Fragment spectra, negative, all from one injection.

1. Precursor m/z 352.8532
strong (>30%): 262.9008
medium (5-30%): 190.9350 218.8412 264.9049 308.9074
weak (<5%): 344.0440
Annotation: Likely inorganic or metal-containing ion. (p = 0.80). Observed at 346 s. Collision energy 35.

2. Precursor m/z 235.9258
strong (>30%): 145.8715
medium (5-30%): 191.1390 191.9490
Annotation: Likely inorganic or metal-containing ion. (p = 0.65). Observed at 331 s. Collision energy 35.

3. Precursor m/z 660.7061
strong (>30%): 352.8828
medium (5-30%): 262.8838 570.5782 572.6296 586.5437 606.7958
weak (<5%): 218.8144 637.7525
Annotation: Likely inorganic or metal-containing ion. (p = 0.65). Observed at 339 s. Collision energy 35.

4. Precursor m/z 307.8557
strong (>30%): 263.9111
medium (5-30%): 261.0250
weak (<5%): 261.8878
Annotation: Likely inorganic or metal-containing ion. (p = 0.65). Observed at 340 s. Collision energy 35.

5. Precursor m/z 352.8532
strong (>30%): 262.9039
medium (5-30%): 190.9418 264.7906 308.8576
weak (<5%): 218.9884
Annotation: Likely inorganic or metal-containing ion. (p = 0.65). Observed at 334 s. Collision energy 35.

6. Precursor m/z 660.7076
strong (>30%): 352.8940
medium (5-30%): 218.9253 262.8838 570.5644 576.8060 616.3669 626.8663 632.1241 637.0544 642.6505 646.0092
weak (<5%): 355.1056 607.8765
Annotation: Likely inorganic or metal-containing ion. (p = 0.65). Observed at 332 s. Collision energy 35.

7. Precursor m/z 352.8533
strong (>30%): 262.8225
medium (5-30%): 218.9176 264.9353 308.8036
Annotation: Likely inorganic or metal-containing ion. (p = 0.65). Observed at 353 s. Collision energy 35.

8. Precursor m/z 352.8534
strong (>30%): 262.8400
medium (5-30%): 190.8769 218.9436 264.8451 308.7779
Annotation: Likely inorganic or metal-containing ion. This scan alone may not settle the call. (p = 0.78). Observed at 349 s. Collision energy 35.

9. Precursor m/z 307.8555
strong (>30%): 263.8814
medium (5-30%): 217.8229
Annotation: Likely inorganic or metal-containing ion. (p = 0.65). Observed at 343 s. Collision energy 35.

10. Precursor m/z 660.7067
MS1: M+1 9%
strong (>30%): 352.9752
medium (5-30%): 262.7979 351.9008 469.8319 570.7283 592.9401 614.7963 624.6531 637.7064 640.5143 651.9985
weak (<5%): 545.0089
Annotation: Likely inorganic or metal-containing ion. (p = 0.65). Observed at 342 s. Collision energy 35.

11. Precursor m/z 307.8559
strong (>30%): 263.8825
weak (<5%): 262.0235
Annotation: Best ion formula, uncertain: C7H4Br2NO3-. This scan alone may not settle the call. Much of the strong signal is not assigned to this ion. Observed at 335 s. Collision energy 35.

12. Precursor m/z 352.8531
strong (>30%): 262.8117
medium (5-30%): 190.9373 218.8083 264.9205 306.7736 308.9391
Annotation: Likely inorganic or metal-containing ion. (p = 0.65). Observed at 342 s. Collision energy 35.

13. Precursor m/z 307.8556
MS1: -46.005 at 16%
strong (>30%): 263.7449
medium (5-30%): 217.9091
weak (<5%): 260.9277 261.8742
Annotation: Likely inorganic or metal-containing ion. (p = 0.65). Observed at 346 s. Collision energy 35.

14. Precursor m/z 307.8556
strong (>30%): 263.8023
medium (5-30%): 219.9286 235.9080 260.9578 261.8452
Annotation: Likely inorganic or metal-containing ion. (p = 0.65). Observed at 354 s. Collision energy 35.

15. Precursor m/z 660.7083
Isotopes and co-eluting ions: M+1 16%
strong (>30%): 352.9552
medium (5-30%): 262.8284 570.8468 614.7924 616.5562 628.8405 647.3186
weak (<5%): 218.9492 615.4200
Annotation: Likely inorganic or metal-containing ion. (p = 0.65). Observed at 346 s. Collision energy 35.

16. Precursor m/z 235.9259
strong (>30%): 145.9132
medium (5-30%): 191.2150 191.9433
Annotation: Likely inorganic or metal-containing ion. (p = 0.65). Observed at 345 s. Collision energy 35.

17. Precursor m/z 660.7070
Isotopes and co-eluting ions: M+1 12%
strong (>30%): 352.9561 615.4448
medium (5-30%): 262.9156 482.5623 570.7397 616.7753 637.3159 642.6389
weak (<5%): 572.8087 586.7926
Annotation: Likely inorganic or metal-containing ion. (p = 0.65). Observed at 336 s. Collision energy 35.

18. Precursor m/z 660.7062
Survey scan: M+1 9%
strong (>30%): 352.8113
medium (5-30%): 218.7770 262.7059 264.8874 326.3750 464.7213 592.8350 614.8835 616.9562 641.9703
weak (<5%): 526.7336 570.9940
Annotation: Likely inorganic or metal-containing ion. (p = 0.65). Observed at 350 s. Collision energy 35.

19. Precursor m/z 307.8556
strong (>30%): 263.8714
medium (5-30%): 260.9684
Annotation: Likely inorganic or metal-containing ion. This scan alone may not settle the call. (p = 0.78). Observed at 350 s. Collision energy 35.

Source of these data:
Listed for the study as a whole: Petroselinum crispum, blank sample
Instrument: LTQ-FT (Thermo Fisher Scientific)
Run details: tissue: root; treatment: cultivation shelf grown; cultivar: Paramount; organism: Petroselinum crispum
Data set: LC-MS analysis of parsley
Accession: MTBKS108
